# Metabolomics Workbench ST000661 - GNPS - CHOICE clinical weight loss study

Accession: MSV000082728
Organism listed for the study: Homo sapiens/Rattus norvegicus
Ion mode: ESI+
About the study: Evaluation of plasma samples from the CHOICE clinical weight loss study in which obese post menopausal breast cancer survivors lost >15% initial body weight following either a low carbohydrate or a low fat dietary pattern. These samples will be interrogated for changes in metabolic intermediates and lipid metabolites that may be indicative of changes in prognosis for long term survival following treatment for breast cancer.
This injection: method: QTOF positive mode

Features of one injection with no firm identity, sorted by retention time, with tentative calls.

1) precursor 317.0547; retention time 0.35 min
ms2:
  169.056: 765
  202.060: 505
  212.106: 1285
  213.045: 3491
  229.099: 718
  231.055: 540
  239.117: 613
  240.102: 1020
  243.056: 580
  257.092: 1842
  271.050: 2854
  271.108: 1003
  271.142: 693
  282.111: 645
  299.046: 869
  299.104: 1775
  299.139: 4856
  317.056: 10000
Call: Reads as metal adduct ion. Estimated probability 0.65.

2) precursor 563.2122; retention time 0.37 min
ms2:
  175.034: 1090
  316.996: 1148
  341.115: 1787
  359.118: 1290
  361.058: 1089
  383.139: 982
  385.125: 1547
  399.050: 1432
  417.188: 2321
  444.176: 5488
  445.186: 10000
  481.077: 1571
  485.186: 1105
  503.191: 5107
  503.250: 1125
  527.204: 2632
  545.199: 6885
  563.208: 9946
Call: Precursor loses C2H4O2 to 503.191. Ranked ion formulas (unconfirmed): C27H30F3N4O6+ (79% of fragment height).

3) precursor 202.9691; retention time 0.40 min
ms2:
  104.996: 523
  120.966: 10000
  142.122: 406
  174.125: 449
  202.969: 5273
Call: Probably not a sample metabolite as such: salt cluster ion, C2H6O6PNa2+. A better scan would help confirm this. Estimated probability 0.95.

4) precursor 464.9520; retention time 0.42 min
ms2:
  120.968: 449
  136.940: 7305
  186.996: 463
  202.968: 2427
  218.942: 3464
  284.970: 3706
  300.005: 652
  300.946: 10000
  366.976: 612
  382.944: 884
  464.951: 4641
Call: Reads as inorganic or metal-containing ion. Estimated probability 0.80.

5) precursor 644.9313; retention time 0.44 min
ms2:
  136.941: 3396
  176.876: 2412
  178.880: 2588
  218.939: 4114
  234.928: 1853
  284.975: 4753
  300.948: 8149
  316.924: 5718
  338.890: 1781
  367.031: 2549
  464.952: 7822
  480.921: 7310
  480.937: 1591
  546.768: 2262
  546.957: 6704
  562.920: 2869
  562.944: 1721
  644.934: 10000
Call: Reads as inorganic or metal-containing ion. Estimated probability 0.80.

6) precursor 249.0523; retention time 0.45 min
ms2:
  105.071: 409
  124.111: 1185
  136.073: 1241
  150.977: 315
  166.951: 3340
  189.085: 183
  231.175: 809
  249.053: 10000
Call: Reads as inorganic or metal-containing ion. Estimated probability 0.80.

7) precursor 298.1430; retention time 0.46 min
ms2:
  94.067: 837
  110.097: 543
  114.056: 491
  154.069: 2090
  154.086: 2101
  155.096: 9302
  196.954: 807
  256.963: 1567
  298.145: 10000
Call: By mass alone: 114.056 C5H8NO2+, 110.097 C7H12N+.

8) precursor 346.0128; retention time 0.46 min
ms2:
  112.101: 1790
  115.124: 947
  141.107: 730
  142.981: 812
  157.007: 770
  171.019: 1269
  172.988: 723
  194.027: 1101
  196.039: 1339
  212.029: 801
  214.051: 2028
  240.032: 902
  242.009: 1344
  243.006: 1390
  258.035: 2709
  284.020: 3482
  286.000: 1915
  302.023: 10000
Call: Precursor loses CO2 to 302.023. By mass alone: 115.124 C6H15N2+.

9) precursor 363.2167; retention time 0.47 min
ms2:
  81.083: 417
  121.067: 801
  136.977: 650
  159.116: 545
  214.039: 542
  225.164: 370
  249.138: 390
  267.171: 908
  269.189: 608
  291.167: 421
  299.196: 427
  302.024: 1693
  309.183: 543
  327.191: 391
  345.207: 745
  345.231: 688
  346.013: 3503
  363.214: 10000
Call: Precursor loses H2O to 345.207.

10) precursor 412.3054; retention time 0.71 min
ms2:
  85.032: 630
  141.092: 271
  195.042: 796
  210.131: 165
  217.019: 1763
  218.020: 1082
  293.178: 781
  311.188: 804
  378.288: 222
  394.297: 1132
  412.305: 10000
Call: Precursor loses H2O to 394.297. By mass alone: 141.092 C8H13O2+.

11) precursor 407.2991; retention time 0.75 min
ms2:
  195.038: 466
  376.260: 678  # C21H34N3O3+ (CH5N lost)
  390.202: 984
  390.277: 10000  # C22H36N3O3+ (NH3 lost)
Call: C22H39N4O3+; most likely C22H35N3O3 as [M+NH4]+. No structure assigned. Estimated probability 0.73.

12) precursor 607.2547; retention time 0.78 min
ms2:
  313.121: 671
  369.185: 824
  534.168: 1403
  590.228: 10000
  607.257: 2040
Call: Precursor loses NH3 to 590.228. Ranked ion formulas (unconfirmed): C35H35N4O6+ (91% of fragment height).

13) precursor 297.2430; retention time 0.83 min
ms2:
  55.058: 956
  57.084: 649
  81.072: 1935
  107.089: 667
  116.970: 697
  133.105: 991
  135.117: 1624  # C10H15+ (C8H18O3 lost)
  141.087: 1021
  195.032: 1801
  196.144: 602
  209.194: 466
  236.979: 1984
  251.240: 681
  279.232: 10000  # C18H31O2+ (H2O lost)
  281.040: 1080
  281.065: 1801
  297.243: 8887  # C18H33O3+ precursor
Call: Tentative composition C18H33O3+. Estimated probability 0.77.

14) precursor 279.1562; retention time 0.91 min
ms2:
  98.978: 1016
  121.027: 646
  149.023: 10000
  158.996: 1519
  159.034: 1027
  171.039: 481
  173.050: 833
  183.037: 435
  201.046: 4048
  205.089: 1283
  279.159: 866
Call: Probably not a sample metabolite as such: calcium adduct ion, CaC10H27N2O4+. Estimated probability 0.73.

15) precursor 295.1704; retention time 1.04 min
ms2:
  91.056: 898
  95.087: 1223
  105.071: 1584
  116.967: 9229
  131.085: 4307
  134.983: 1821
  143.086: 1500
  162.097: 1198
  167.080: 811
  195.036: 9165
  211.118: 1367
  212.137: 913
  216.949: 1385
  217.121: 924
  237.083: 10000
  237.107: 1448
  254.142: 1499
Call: By mass alone: 143.086 C11H11+, 131.085 C10H11+, 105.071 C8H9+.

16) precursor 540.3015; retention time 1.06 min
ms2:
  104.108: 995
  195.041: 743
  481.234: 10000  # C23H39NaO7P+ (C3H9N lost)
  540.307: 6387  # C26H48NNaO7P+ precursor
Call: A weak lead: LPC 18:3, C26H48NO7P, [M+Na]+. This ion alone may not settle the call. Estimated probability 0.58.

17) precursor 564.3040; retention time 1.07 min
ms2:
  146.978: 326
  177.110: 253
  195.038: 1404
  358.215: 270
  370.043: 457
  505.230: 5371  # C25H39NaO7P+ (C3H9N lost)
  523.144: 326
  523.320: 326
  562.432: 338
  564.304: 10000  # C28H48NNaO7P+ precursor
Call: A weak lead: LPC 20:5, C28H48NO7P, [M+Na]+. A better scan would help confirm this. Estimated probability 0.59.

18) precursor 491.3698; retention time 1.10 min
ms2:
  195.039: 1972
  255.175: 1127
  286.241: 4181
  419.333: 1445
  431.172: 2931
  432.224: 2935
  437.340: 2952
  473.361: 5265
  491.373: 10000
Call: Tentative composition C30H51O5+. A better scan would help confirm this.

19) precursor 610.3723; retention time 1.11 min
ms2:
  184.074: 4387  # C5H15NO4P+
  355.062: 350
  550.330: 327
  569.305: 444
  610.371: 10000  # C29H57NO10P+ precursor
Call: C29H57NO10P+; most likely C29H56NO10P as [M+H]+. No structure assigned. Likely class: Glycerophospholipids. Estimated probability 0.88.

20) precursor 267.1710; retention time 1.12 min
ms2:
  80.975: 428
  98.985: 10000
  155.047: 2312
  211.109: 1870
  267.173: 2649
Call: Precursor loses C4H8 to 211.109. Ranked ion formulas (unconfirmed): C14H28KO2+ (80% of fragment height).

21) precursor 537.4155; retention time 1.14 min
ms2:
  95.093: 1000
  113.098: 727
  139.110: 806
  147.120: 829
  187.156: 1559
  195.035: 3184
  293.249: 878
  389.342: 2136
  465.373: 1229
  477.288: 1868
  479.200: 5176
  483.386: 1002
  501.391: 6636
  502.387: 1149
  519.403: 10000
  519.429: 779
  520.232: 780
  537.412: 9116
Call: Precursor loses 3 H2O to 483.386.

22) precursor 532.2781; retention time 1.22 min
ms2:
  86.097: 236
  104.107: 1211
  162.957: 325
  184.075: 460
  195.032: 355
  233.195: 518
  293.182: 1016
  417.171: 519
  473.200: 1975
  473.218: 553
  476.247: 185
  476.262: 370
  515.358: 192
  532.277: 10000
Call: Tentative composition C24H48KNO7P+.

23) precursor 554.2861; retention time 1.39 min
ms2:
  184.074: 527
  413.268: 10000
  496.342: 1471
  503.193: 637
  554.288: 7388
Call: Precursor loses C2H8NO4P to 413.268. Ranked ion formulas (unconfirmed): C28H45NO8P+ (67% of fragment height).

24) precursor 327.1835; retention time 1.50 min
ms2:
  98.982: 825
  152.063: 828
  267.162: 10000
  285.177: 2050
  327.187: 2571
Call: Reads as metal adduct ion. Estimated probability 0.59.

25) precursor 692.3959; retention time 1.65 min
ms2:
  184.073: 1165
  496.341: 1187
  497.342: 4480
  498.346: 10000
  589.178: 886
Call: Ranked ion formulas (unconfirmed): C35H59NNaO11+ (86% of fragment height).
